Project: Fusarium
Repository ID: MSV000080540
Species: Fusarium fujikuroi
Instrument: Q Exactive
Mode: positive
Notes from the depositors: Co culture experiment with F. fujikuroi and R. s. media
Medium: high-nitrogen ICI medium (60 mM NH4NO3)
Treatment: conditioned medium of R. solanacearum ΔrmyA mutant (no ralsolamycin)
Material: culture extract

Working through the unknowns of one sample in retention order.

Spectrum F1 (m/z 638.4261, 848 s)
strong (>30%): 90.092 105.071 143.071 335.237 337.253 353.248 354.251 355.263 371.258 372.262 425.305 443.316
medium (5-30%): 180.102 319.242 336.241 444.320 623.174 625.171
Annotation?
Fragments with one fitting formula: 105.071 C8H9+, 90.092 C4H12NO+. No formula scored well. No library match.

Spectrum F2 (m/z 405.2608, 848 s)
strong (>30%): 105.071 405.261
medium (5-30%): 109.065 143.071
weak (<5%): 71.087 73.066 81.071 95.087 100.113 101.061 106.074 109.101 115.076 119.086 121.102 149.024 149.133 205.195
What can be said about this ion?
Ion C22H38NaO5+, likely [M+Na]+ of C22H38O5; structure open. Another ion of the same compound would help confirm this.
Fragment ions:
73.066: C4H9O+
95.087: C7H11+
101.061: C5H9O2+
105.071: C8H9+
109.065: C7H9O+
109.101: C8H13+
121.102: C9H13+
405.261: C22H38NaO5+ (precursor)

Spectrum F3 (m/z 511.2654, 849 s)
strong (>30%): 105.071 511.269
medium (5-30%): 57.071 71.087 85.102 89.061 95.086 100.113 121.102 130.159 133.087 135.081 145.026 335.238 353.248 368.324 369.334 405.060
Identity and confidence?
Fragments with one fitting formula: 130.159 C8H20N+, 121.102 C9H13+, 105.071 C8H9+, 100.113 C6H14N+, 95.086 C7H11+, 89.061 C4H9O2+, 85.102 C6H13+, 71.087 C5H11+, 57.071 C4H9+. No formula scored well. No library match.

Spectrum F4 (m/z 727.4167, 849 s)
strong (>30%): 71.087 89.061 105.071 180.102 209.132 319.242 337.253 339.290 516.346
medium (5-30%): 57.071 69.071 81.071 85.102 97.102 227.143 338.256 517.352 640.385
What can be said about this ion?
Fragments with one fitting formula: 105.071 C8H9+, 97.102 C7H13+, 89.061 C4H9O2+, 85.102 C6H13+, 81.071 C6H9+, 71.087 C5H11+, 69.071 C5H9+, 57.071 C4H9+. No formula scored well. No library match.

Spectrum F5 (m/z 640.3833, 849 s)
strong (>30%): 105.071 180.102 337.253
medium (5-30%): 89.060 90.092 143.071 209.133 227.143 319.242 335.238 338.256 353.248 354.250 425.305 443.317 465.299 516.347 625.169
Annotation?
Best ion formula, uncertain: C37H54NO8+.
Fragment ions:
90.092: C4H12NO+
105.071: C8H9+
180.102: C10H14NO2+
209.133: C16H17+
227.143: C16H19O+
319.242: C24H31+
335.238: C24H31O+
337.253: C24H33O+
353.248: C24H33O2+
354.250: C16H36NO7+
425.305: C28H41O3+
443.317: C28H43O4+ (C9H11NO4 lost)

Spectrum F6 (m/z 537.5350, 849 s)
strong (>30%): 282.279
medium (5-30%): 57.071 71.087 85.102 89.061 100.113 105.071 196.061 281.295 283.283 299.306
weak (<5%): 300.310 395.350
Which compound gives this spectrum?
[M+H]+ of C34H68N2O2; a weak lead is N-[2-(hexadecanoylamino)ethyl]hexadecanamide, CCCCCCCCCCCCCCCC(=O)NCCNC(=O)CCCCCCCCCCCCCCC or something close to it.
Fragment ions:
57.071: C4H9+
71.087: C5H11+
85.102: C6H13+
100.113: C6H14N+
105.071: C8H9+
281.295: C18H37N2+
282.279: C18H36NO+
299.306: C18H39N2O+
Ranked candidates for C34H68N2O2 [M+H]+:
64% N-[2-(hexadecanoylamino)ethyl]hexadecanamide, CCCCCCCCCCCCCCCC(=O)NCCNC(=O)CCCCCCCCCCCCCCC
36% not listed

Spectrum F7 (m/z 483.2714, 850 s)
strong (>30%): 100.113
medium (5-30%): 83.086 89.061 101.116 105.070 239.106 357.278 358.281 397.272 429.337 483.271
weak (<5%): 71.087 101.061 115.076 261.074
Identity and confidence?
Mass differences fit C3H2O3 to 397.272. Fragments with one fitting formula: 105.070 C8H9+, 100.113 C6H14N+, 89.061 C4H9O2+, 83.086 C6H11+. Tentative formulas, best first: C24H39N2O8+ 0.08. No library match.

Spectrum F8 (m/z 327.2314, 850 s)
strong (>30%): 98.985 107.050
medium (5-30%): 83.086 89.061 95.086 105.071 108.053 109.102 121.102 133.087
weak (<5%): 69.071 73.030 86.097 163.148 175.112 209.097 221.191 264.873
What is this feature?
Ion C22H31O2+, likely [M+H]+ of C22H30O2; structure open.
Fragment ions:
73.030: C3H5O2+
83.086: C6H11+
95.086: C7H11+
105.071: C8H9+
107.050: C7H7O+
109.102: C8H13+
121.102: C9H13+
175.112: C12H15O+ (C10H16O lost)

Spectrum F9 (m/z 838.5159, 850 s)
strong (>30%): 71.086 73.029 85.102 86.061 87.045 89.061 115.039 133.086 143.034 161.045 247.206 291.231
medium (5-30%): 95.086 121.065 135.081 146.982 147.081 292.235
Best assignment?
Fragments with one fitting formula: 115.039 C5H7O3+, 95.086 C7H11+, 89.061 C4H9O2+, 87.045 C4H7O2+, 86.061 C4H8NO+, 85.102 C6H13+, 73.029 C3H5O2+, 71.086 C5H11+. No formula scored well. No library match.

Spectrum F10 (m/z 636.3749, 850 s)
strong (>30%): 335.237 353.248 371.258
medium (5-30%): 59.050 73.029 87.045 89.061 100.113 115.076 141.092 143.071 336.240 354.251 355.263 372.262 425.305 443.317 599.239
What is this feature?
Fragments with one fitting formula: 100.113 C6H14N+, 89.061 C4H9O2+, 87.045 C4H7O2+, 73.029 C3H5O2+, 59.050 C3H7O+. Tentative formulas, best first: C34H54NO10+ 0.29. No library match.

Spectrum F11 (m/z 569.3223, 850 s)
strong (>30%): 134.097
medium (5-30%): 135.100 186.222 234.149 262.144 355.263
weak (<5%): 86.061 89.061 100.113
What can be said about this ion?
Ion C32H45N2O7+, likely [M+H]+ of C32H44N2O7; structure open. Another ion of the same compound would help confirm this.
Fragment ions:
86.061: C4H8NO+
134.097: C9H12N+
186.222: C12H28N+
234.149: C14H20NO2+
262.144: C15H20NO3+
355.263: C24H35O2+

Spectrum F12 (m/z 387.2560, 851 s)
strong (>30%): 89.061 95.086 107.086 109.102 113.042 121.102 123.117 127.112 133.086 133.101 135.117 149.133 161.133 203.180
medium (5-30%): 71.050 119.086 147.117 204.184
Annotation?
Fragments with one fitting formula: 161.133 C12H17+, 149.133 C11H17+, 147.117 C11H15+, 135.117 C10H15+, 133.101 C10H13+, 123.117 C9H15+, 121.102 C9H13+, 119.086 C9H11+, 109.102 C8H13+, 107.086 C8H11+, 95.086 C7H11+, 89.061 C4H9O2+, 71.050 C4H7O+. No formula scored well. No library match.

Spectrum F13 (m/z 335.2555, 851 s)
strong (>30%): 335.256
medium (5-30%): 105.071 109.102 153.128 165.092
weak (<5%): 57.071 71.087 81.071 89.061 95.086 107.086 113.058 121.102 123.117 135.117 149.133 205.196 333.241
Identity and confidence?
Fragments with one fitting formula: 135.117 C10H15+, 123.117 C9H15+, 121.102 C9H13+, 109.102 C8H13+, 107.086 C8H11+, 105.071 C8H9+, 95.086 C7H11+, 89.061 C4H9O2+, 81.071 C6H9+, 71.087 C5H11+, 57.071 C4H9+. Tentative formulas, best first: C19H36NaO3+ 0.12. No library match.

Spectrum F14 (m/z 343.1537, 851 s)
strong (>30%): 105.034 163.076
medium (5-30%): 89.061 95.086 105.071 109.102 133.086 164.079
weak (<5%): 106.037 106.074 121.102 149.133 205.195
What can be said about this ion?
[M+H]+ of C20H22O5; probably Di(propylene glycol) dibenzoate, CC(COCC(C)OC(=O)c1ccccc1)OC(=O)c1ccccc1 or a near isomer.
Fragment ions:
95.086: C7H11+
105.034: C7H5O+
105.071: C8H9+
109.102: C8H13+
163.076: C10H11O2+ (C10H12O3 lost)
Ranked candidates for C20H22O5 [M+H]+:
32% Di(propylene glycol) dibenzoate, CC(COCC(C)OC(=O)c1ccccc1)OC(=O)c1ccccc1
13% 3-(3-benzoyloxypropoxy)propyl benzoate, O=C(OCCCOCCCOC(=O)c1ccccc1)c1ccccc1
13% 2-(2-benzoyloxypropoxy)propyl benzoate, CC(COC(=O)c1ccccc1)OCC(C)OC(=O)c1ccccc1
42% not listed

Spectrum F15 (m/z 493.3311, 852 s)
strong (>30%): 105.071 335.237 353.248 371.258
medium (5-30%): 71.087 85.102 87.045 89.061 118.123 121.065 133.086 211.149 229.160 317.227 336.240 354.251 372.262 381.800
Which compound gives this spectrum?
Best ion formula, uncertain: C32H45O4+.
Fragment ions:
71.087: C5H11+
85.102: C6H13+
87.045: C4H7O2+
105.071: C8H9+
121.065: C8H9O+
211.149: C16H19+
229.160: C16H21O+
317.227: C24H29+ (C8H16O4 lost)
335.237: C24H31O+ (C8H14O3 lost)
353.248: C24H33O2+ (C8H12O2 lost)
371.258: C24H35O3+ (C8H10O lost)

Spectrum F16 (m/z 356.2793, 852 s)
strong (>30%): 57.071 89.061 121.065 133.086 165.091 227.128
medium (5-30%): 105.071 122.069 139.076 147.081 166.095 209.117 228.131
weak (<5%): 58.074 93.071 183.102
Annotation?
[M+NH4]+ of C20H34O4, probably CC(C)(C)CC(C)(C)c1ccc(OCCOCCOCCO)cc1.
Fragment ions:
57.071: C4H9+ from *C(C)(C)C
105.071: C8H9+
121.065: C8H9O+
139.076: C8H11O2+
147.081: C10H11O+
165.091: C10H13O2+ (C10H25NO2 lost)
183.102: C10H15O3+ (C10H23NO lost)
227.128: C12H19O4+ from *c1ccc(OCCOCCOCCO)cc1
Ranked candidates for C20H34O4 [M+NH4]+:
71% CC(C)(C)CC(C)(C)c1ccc(OCCOCCOCCO)cc1
29% not listed

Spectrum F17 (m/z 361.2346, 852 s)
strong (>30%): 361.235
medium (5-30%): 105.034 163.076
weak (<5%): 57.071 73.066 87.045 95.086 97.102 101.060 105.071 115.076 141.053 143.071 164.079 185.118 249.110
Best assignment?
Tentatively CC(C)(C)CC(C)(C)c1ccc(OCCOCCOCCO)cc1 (C20H34O4, [M+Na]+). Another ion of the same compound would help confirm this.
Fragment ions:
57.071: C4H9+
73.066: C4H9O+
87.045: C4H7O2+
95.086: C7H11+
97.102: C7H13+
101.060: C5H9O2+
105.034: C7H5O+
105.071: C8H9+
115.076: C6H11O2+
141.053: C5H10NaO3+
163.076: C10H11O2+ (C10H23NaO2 lost)
185.118: C10H17O3+ (C10H17NaO lost)
249.110: C12H18NaO4+ (C8H16 lost)
361.235: C20H34NaO4+ (precursor)

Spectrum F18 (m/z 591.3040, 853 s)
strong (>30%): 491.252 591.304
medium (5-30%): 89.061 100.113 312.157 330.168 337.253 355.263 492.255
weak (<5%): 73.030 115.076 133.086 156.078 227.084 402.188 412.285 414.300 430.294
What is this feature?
Ion C32H44N2NaO7+, likely [M+Na]+ of C32H44N2O7; structure open.
Fragment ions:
73.030: C3H5O2+
100.113: C6H14N+
115.076: C6H11O2+
156.078: C9H11NNa+
312.157: C17H23NNaO3+
330.168: C17H25NNaO4+
402.188: C20H29NNaO6+ (C12H15NO lost)
491.252: C27H36N2NaO5+ (C5H8O2 lost)
591.304: C32H44N2NaO7+ (precursor)

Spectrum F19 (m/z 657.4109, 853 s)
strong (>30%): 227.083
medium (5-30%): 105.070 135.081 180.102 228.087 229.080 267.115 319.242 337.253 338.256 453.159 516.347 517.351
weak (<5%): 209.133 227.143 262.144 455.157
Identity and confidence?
Best ion formula, uncertain: C37H57N2O8+. Another ion of the same compound would help confirm this.
Fragment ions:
105.070: C8H9+
135.081: C9H11O+
180.102: C10H14NO2+
227.083: C13H11N2O2+
267.115: C16H15N2O2+
319.242: C24H31+
337.253: C24H33O+

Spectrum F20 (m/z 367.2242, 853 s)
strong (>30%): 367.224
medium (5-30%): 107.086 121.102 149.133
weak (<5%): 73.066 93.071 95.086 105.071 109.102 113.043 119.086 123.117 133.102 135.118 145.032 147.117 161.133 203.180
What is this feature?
Best ion formula, uncertain: C22H32NaO3+.
Fragment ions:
73.066: C4H9O+
93.071: C7H9+
95.086: C7H11+
105.071: C8H9+
107.086: C8H11+
109.102: C8H13+
119.086: C9H11+
121.102: C9H13+
123.117: C9H15+
133.102: C10H13+
135.118: C10H15+
147.117: C11H15+
149.133: C11H17+
161.133: C12H17+
203.180: C15H23+ (C7H9NaO3 lost)
367.224: C22H32NaO3+ (precursor)

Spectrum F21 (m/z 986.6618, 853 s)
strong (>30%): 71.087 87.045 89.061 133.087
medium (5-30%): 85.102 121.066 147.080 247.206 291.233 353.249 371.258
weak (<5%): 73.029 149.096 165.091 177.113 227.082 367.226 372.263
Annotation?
[M+NH4]+ of C49H92O18; a weak lead is CCCCCCCCCc1ccc(OCCOCCOCCOCCOCCOCCOCCOCCOCCOCCOCCOCCOCCOCCOCCOCCOCCO)cc1 or something close to it.
Fragment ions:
71.087: C5H11+
85.102: C6H13+
87.045: C4H7O2+
89.061: C4H9O2+
121.066: C8H9O+
133.087: C6H13O3+
147.080: C10H11O+
149.096: C10H13O+
247.206: C17H27O+
291.233: C19H31O2+
353.249: C24H33O2+
371.258: C24H35O3+
Ranked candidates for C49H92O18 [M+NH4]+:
37% CCCCCCCCCc1ccc(OCCOCCOCCOCCOCCOCCOCCOCCOCCOCCOCCOCCOCCOCCOCCOCCOCCO)cc1
8% CCCCCCC(C)(C)c1ccc(OCCOCCOCCOCCOCCOCCOCCOCCOCCOCCOCCOCCOCCOCCOCCOCCOCCO)cc1
7% CCCCCC(C)(CC)c1ccc(OCCOCCOCCOCCOCCOCCOCCOCCOCCOCCOCCOCCOCCOCCOCCOCCOCCO)cc1
48% not listed

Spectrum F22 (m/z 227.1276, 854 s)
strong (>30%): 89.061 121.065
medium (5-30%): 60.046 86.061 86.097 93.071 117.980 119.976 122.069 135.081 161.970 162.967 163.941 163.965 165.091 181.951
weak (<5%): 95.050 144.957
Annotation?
Fragments with one fitting formula: 93.071 C7H9+, 89.061 C4H9O2+, 86.097 C5H12N+, 60.046 C2H6NO+. No formula scored well. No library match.

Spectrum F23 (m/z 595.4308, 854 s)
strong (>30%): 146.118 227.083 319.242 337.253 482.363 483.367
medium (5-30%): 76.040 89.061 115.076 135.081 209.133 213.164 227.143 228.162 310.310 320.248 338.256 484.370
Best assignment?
Ion C33H59N2O7+, likely [M+NH4]+ of C33H55NO7; structure open.
Fragment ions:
76.040: C2H6NO2+
115.076: C6H11O2+
135.081: C9H11O+
146.118: C7H16NO2+
209.133: C16H17+
213.164: C16H21+
227.083: C13H11N2O2+
227.143: C16H19O+
228.162: C15H20N2+•
310.310: C20H40NO+
319.242: C24H31+
482.363: C31H48NO3+ (C2H11NO4 lost)

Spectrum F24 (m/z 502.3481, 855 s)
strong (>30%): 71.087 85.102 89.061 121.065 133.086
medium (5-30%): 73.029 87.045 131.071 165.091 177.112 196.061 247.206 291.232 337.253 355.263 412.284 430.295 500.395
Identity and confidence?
Fragments with one fitting formula: 89.061 C4H9O2+, 87.045 C4H7O2+, 85.102 C6H13+, 73.029 C3H5O2+, 71.087 C5H11+. No formula scored well. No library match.

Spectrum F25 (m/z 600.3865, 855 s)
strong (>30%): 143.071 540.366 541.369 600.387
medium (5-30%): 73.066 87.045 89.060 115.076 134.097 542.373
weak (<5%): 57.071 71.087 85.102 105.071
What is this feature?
Best ion formula, uncertain: C33H55NNaO7+.
Fragment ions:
73.066: C4H9O+
87.045: C4H7O2+
105.071: C8H9+
115.076: C6H11O2+
134.097: C9H12N+
540.366: C31H51NNaO5+ (C2H4O2 lost)
600.387: C33H55NNaO7+ (precursor)
